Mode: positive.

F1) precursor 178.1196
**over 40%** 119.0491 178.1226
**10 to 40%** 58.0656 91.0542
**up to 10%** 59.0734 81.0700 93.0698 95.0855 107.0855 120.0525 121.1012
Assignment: Ion C11H16NO+, likely [M+H]+ of C11H15NO; structure open. Estimated probability 0.90. Eluted at 274 s.
Peak formulas, by exact mass: 178.1226 C11H16NO+ precursor | 119.0491 C8H7O+ | 107.0855 C8H11+ | 95.0855 C7H11+ | 93.0698 C7H9+ | 91.0542 C7H7+ | 81.0700 C6H9+ | 58.0656 C3H8N+

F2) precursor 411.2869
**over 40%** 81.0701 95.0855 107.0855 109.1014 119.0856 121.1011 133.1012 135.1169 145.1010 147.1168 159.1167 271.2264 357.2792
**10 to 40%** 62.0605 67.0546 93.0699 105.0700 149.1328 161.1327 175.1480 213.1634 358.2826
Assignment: By mass alone: 161.1327 C12H17+, 159.1167 C12H15+, 149.1328 C11H17+, 147.1168 C11H15+, 145.1010 C11H13+, 135.1169 C10H15+, 119.0856 C9H11+, 109.1014 C8H13+, 107.0855 C8H11+, 105.0700 C8H9+, 95.0855 C7H11+, 93.0699 C7H9+, 81.0701 C6H9+, 67.0546 C5H7+, 62.0605 C2H8NO+. Formula: undetermined. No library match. Eluted at 277 s.

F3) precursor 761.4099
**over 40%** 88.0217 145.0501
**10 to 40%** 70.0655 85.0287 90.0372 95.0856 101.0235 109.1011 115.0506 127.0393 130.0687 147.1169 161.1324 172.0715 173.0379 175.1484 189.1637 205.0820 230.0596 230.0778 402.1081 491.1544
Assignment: By mass alone: 161.1324 C12H17+, 147.1169 C11H15+, 127.0393 C6H7O3+, 109.1011 C8H13+, 101.0235 C4H5O3+, 95.0856 C7H11+, 85.0287 C4H5O2+, 70.0655 C4H8N+. Formula: undetermined. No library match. Eluted at 292 s.

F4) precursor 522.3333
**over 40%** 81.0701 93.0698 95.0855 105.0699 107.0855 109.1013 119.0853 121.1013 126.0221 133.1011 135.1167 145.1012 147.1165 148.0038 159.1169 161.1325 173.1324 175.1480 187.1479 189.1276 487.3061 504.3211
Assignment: Precursor loses H2O to 504.3211. Tentative formulas, best first: C29H49NO5P+, score 0.57; C31H44N3O4+, score 0.09. Assuming C29H49NO5P+: peaks explained: 504.3211 C29H47NO4P+, 189.1276 C13H17O+, 187.1479 C14H19+, 175.1480 C13H19+, 173.1324 C13H17+, 161.1325 C12H17+, 159.1169 C12H15+, 147.1165 C11H15+, 145.1012 C11H13+, 135.1167 C10H15+, 119.0853 C9H11+, 109.1013 C8H13+, 107.0855 C8H11+, 105.0699 C8H9+, 95.0855 C7H11+, 93.0698 C7H9+, 81.0701 C6H9+. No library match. Eluted at 246 s.

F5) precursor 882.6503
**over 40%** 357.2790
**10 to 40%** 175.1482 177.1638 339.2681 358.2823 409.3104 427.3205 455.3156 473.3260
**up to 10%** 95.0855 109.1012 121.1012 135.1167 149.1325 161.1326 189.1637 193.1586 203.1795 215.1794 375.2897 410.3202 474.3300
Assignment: Best ion formula, uncertain: C53H88NO9+. Estimated probability 0.54. Eluted at 298 s.
Peak formulas, by exact mass: 473.3260 C29H45O5+ | 455.3156 C29H43O4+ | 427.3205 C28H43O3+ | 409.3104 C28H41O2+ | 375.2897 C24H39O3+ | 357.2790 C24H37O2+ | 339.2681 C24H35O+ | 215.1794 C16H23+ | 203.1795 C15H23+ | 193.1586 C13H21O+ | 189.1637 C14H21+ | 177.1638 C13H21+ | 175.1482 C13H19+ | 161.1326 C12H17+ | 149.1325 C11H17+ | 135.1167 C10H15+ | 109.1012 C8H13+ | 95.0855 C7H11+

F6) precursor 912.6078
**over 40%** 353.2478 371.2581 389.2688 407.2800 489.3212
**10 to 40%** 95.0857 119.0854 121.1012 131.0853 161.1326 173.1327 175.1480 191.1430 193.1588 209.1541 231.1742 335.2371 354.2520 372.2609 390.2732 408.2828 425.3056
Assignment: By mass alone: 173.1327 C13H17+, 161.1326 C12H17+, 131.0853 C10H11+, 119.0854 C9H11+, 95.0857 C7H11+. Formula: undetermined. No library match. Eluted at 240 s.

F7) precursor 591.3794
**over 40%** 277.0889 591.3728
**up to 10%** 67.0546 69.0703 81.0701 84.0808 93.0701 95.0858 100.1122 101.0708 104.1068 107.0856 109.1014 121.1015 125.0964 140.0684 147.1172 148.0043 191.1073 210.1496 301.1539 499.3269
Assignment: By mass alone: 147.1172 C11H15+, 109.1014 C8H13+, 107.0856 C8H11+, 104.1068 C5H14NO+, 101.0708 C4H9N2O+, 100.1122 C6H14N+, 95.0858 C7H11+, 93.0701 C7H9+, 84.0808 C5H10N+, 81.0701 C6H9+, 69.0703 C5H9+, 67.0546 C5H7+. Formula: undetermined. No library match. Eluted at 306 s.

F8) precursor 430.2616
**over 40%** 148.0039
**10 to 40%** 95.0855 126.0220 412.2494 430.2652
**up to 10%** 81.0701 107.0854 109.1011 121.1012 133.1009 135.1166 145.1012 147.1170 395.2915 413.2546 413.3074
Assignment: Precursor loses H2O to 412.2494. Tentative formulas, best first: C22H40NO5S+, score 0.75. Top candidate: [M+H]+ of C22H39NO5S. Assuming C22H40NO5S+: assigned ions: 412.2494 C22H38NO4S+, 147.1170 C11H15+, 145.1012 C11H13+, 135.1166 C10H15+, 126.0220 C2H8NO3S+, 109.1011 C8H13+, 107.0854 C8H11+, 95.0855 C7H11+, 81.0701 C6H9+. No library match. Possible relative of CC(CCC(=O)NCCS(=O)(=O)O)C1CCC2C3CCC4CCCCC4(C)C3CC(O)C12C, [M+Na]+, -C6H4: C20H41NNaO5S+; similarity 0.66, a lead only. Eluted at 293 s.

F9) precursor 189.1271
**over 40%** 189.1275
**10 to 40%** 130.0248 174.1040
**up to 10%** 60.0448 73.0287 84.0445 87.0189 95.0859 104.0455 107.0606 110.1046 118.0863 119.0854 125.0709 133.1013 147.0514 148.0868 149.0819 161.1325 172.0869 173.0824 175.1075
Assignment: Best ion formula, uncertain: C13H17O+. Possibly formed in the source. Eluted at 309 s.

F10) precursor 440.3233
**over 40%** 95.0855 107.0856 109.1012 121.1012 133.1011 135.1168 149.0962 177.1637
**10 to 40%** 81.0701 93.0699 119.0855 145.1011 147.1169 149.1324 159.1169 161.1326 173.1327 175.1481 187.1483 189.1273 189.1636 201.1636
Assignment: Best ion formula, uncertain: C29H43O3+. The selected precursor is its M+1 isotope peak. Estimated probability 0.79. Eluted at 291 s.

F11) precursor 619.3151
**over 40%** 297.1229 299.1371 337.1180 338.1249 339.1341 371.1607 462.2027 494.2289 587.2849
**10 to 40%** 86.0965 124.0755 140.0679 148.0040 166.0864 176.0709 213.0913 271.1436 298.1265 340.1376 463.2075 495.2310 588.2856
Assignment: By mass alone: 86.0965 C5H12N+. Possible markers: 86.0965 (leucine or isoleucine immonium). Formula: undetermined. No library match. Eluted at 241 s.

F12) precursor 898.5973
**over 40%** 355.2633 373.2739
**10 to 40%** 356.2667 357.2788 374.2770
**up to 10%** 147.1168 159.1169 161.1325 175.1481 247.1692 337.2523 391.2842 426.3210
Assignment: By mass alone: 161.1325 C12H17+, 159.1169 C12H15+, 147.1168 C11H15+. Formula: undetermined. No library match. Eluted at 257 s.

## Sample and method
Organism or sample type: Mus musculus
Acquired on: Q Exactive
Study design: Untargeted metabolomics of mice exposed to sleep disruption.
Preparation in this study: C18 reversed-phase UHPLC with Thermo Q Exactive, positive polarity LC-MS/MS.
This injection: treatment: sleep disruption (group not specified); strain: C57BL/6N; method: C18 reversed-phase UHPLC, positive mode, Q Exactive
Study: ONR MouseStudy
